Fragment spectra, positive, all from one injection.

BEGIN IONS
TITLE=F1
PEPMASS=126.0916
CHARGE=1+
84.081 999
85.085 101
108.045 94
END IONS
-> Tentative composition C7H12NO+. Elutes at 88 s.
Peaks:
- 84.081 = C5H10N+ loss of C2H2O

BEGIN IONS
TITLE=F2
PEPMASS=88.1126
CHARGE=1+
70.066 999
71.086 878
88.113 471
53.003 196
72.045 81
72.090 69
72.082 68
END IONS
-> Neutral losses: NH3 to 71.086. Fragments with one fitting formula: 72.082 C4H10N+, 71.086 C5H11+. Elutes at 88 s.

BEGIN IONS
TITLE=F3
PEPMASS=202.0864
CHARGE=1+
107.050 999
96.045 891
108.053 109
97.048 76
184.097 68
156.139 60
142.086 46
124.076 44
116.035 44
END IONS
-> Tentative composition C12H12NO2+. Elutes at 88 s.
Peaks:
- 107.050 = C7H7O+ loss of C5H5NO
- 96.045 = C5H6NO+
Possible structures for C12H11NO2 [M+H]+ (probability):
- 1-[(4-hydroxyphenyl)methyl]pyrrole-2-carbaldehyde, O=Cc1cccn1Cc1ccc(O)cc1: 0.12
- 4-(pyridin-3-yloxymethyl)phenol, Oc1ccc(COc2cccnc2)cc1: 0.11
- 1-[(4-hydroxyphenyl)methyl]pyridin-4-one, O=c1ccn(Cc2ccc(O)cc2)cc1: 0.03
- other: 0.74

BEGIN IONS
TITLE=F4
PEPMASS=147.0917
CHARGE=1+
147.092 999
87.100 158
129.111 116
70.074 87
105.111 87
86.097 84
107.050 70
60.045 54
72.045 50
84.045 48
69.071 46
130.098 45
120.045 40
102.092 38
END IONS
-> No annotation. Elutes at 89 s.

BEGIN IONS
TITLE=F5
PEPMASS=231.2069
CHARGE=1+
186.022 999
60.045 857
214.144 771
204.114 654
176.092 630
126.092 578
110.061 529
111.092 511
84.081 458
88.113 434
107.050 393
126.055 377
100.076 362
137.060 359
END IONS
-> Tentative composition C12H27N2O2+. The call may need more than this one scan. Elutes at 89 s.
Peaks:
- 126.092 = C7H12NO+
- 111.092 = C6H11N2+
- 110.061 = C6H8NO+
- 107.050 = C7H7O+
- 100.076 = C5H10NO+
- 88.113 = C5H14N+
- 84.081 = C5H10N+
- 60.045 = C2H6NO+
Possible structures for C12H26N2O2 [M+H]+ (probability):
- 2-amino-6-(dipropylamino)hexanoic acid, CCCN(CCC)CCCCC(N)C(=O)O: 0.15
- 2-amino-6-(hexylamino)hexanoic acid, CCCCCCNCCCCC(N)C(=O)O: 0.14
- other: 0.71

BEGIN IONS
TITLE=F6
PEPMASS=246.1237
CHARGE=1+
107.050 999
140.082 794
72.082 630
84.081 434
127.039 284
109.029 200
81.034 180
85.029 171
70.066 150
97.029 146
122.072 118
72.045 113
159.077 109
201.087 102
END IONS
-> Tentative composition C13H16N3O2+. Elutes at 89 s.
Peaks:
- 140.082 = C6H10N3O+
- 122.072 = C6H8N3+
- 109.029 = C6H5O2+
- 107.050 = C7H7O+
- 97.029 = C5H5O2+
- 85.029 = C4H5O2+
- 84.081 = C5H10N+
- 81.034 = C5H5O+
- 72.082 = C4H10N+
- 72.045 = C3H6NO+
- 70.066 = C4H8N+

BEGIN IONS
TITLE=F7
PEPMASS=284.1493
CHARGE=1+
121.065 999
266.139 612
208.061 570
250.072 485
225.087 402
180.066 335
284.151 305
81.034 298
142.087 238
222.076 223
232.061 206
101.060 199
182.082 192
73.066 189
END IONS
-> Tentative composition C14H22NO5+. Elutes at 90 s.
Peaks:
- 284.151 = C14H22NO5+ (precursor)
- 266.139 = C14H20NO4+ loss of H2O
- 222.076 = C11H12NO4+ loss of C3H10O
- 182.082 = C9H12NO3+
- 180.066 = C9H10NO3+
- 142.087 = C7H12NO2+
- 121.065 = C8H9O+
- 101.060 = C5H9O2+
- 81.034 = C5H5O+
- 73.066 = C4H9O+

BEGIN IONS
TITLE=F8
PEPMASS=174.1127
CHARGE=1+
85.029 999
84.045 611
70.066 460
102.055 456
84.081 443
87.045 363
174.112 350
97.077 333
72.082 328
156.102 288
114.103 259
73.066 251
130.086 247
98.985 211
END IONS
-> Likely formula C8H15NO3 ([M+H]+, ion C8H16NO3+). Elutes at 91 s.
Peaks:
- 174.112 = C8H16NO3+ (precursor)
- 156.102 = C8H14NO2+ loss of H2O
- 130.086 = C6H12NO2+ loss of C2H4O
- 102.055 = C4H8NO2+ loss of C4H8O
- 87.045 = C4H7O2+ loss of C4H9NO
- 85.029 = C4H5O2+ loss of C4H11NO
- 84.081 = C5H10N+ loss of C3H6O3
- 84.045 = C4H6NO+ loss of C4H10O2
- 73.066 = C4H9O+
- 72.082 = C4H10N+
- 70.066 = C4H8N+

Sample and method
Source: Cyrtopodium glutiniferum
Instrument: Q Exactive Plus
Preparation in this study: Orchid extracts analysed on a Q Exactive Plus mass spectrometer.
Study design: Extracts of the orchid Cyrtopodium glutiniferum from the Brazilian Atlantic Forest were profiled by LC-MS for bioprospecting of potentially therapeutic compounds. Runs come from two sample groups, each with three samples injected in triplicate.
Data set: Cyrtopodium glutiniferum Atlantic Forest
